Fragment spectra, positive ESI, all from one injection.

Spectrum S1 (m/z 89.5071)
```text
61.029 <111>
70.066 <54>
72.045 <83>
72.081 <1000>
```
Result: No formula scored well. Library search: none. Retention 273 s.

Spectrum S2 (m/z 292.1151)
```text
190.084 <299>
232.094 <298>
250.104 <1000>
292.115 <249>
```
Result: Mass differences fit C2H2O to 250.104, C2H4O2 to 232.094. No formula scored well. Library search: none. Retention 272 s.

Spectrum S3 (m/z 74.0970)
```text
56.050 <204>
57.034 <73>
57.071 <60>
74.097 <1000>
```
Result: Ion formula C4H12N+; adduct and structure open. Retention 268 s.

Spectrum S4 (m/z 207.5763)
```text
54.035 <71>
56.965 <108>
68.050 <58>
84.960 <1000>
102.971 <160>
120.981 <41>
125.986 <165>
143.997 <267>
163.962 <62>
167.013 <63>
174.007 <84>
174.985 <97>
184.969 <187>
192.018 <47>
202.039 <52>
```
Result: No formula scored well. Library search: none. Retention 278 s.

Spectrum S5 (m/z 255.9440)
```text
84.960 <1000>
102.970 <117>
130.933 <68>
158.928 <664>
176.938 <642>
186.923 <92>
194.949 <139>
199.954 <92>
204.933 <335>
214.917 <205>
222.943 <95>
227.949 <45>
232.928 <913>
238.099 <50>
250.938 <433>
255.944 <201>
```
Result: Likely inorganic or metal-containing ion. Retention 275 s.

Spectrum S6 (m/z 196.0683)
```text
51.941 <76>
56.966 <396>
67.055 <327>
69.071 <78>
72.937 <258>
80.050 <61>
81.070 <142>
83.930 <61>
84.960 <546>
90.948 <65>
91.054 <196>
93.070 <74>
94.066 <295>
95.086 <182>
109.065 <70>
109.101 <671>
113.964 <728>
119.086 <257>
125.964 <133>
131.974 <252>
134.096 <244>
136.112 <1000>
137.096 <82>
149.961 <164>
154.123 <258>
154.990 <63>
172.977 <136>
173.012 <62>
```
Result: Low-mass fragments fit 134.096 C9H12N+, 119.086 C9H11+. No formula scored well. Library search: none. Retention 276 s.

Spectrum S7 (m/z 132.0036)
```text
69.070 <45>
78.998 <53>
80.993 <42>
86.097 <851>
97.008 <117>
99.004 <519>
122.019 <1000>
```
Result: Likely magnesium adduct ion: MgC4H5O2Na+. Retention 271 s.

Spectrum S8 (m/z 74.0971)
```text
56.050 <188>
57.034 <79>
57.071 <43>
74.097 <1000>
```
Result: Ion formula C4H12N+; adduct and structure open. Retention 279 s.

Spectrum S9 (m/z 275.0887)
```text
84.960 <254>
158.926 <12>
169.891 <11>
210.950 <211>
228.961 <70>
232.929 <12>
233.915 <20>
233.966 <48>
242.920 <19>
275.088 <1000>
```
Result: Likely inorganic or metal-containing ion. Retention 278 s.

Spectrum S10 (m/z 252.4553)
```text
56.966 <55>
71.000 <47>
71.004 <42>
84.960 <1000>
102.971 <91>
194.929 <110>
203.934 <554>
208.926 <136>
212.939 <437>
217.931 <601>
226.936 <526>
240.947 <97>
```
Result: Likely inorganic or metal-containing ion. Retention 276 s.

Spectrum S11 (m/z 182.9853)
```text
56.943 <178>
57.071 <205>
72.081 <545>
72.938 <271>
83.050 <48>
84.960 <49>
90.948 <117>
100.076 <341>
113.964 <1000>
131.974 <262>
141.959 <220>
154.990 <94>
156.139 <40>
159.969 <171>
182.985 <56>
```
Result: Likely iron adduct ion: FeC5H7N2O2+. Retention 278 s.

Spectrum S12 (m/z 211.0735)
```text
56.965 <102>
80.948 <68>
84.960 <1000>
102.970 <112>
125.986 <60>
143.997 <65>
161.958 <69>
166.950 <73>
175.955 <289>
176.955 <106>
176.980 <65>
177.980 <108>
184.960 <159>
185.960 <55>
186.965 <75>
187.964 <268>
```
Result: Likely inorganic or metal-containing ion. Retention 279 s.

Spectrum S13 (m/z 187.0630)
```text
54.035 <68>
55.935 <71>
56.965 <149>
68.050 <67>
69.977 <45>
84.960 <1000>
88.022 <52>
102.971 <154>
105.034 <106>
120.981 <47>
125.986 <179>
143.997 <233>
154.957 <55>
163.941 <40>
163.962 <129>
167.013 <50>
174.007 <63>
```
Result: Likely calcium adduct ion: CaC5H13N3O2+. Retention 278 s.

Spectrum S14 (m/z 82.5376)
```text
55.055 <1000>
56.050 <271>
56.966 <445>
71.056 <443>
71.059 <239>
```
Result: No formula scored well. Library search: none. Retention 275 s.

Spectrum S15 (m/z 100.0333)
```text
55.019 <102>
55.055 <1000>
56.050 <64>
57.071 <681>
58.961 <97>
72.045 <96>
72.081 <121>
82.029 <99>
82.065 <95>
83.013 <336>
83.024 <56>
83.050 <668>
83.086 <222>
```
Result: Low-mass fragments fit 55.055 C4H7+. No formula scored well. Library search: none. Retention 274 s.

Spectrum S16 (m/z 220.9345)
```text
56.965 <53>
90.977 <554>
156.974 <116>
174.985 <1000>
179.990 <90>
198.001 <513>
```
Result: Likely inorganic or metal-containing ion. Retention 278 s.

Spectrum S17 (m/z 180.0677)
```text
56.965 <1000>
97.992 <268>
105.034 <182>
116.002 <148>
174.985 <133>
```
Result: Likely calcium adduct ion: CaC6H15NONa+. Retention 272 s.

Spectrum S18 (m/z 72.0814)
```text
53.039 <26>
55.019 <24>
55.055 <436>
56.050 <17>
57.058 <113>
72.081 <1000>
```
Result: Ion formula probably C4H10N+. Retention 268 s.
Assigned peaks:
- m/z 55.055 C4H7+
- m/z 56.050 C3H6N+
- m/z 72.081 C4H10N+ precursor

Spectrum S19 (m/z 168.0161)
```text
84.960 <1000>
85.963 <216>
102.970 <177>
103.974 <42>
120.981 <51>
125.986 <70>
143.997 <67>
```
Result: Likely inorganic or metal-containing ion. Retention 268 s.

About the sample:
Instrument: Q Exactive Plus
State: GA
Setting: city: Thomaston
Extract: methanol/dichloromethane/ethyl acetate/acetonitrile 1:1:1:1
Material: backyard soil
Method: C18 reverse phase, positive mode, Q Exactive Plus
Project: Universtiy of Oklahoma USA soils 2019
